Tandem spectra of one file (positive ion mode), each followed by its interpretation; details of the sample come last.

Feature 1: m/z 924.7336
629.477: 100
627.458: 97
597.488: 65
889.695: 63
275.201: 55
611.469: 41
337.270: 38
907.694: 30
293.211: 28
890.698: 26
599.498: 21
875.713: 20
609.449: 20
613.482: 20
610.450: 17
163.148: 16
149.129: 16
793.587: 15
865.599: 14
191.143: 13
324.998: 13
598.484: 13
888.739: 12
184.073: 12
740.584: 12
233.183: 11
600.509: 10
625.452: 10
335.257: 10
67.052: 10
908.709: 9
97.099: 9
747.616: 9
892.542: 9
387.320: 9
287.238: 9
Mass differences fit H2O + NH3 to 889.695. Small ions: 163.148 C12H19+.

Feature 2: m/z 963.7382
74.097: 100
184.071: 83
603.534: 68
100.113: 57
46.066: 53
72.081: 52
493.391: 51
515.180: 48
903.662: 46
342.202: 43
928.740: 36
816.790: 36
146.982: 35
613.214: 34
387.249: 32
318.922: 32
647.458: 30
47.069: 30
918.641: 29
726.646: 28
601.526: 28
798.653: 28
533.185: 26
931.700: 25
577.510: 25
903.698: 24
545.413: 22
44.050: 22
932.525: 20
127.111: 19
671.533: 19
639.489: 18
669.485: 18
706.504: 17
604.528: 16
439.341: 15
Small ions: 100.113 C6H14N+, 74.097 C4H12N+, 72.081 C4H10N+, 46.066 C2H8N+, 44.050 C2H6N+.

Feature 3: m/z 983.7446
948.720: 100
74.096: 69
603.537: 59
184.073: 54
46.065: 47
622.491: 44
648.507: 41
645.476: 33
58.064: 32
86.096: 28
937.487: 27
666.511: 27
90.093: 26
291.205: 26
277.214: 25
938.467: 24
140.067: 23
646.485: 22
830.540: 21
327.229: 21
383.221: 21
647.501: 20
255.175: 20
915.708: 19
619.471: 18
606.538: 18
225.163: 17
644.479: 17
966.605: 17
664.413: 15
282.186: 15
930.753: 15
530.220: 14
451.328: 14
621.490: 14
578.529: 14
Small ions: 86.096 C5H12N+, 74.096 C4H12N+, 58.064 C3H8N+, 46.065 C2H8N+.

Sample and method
Species: Homo sapiens
MS platform: 6545 Q-TOF LC/MS
Data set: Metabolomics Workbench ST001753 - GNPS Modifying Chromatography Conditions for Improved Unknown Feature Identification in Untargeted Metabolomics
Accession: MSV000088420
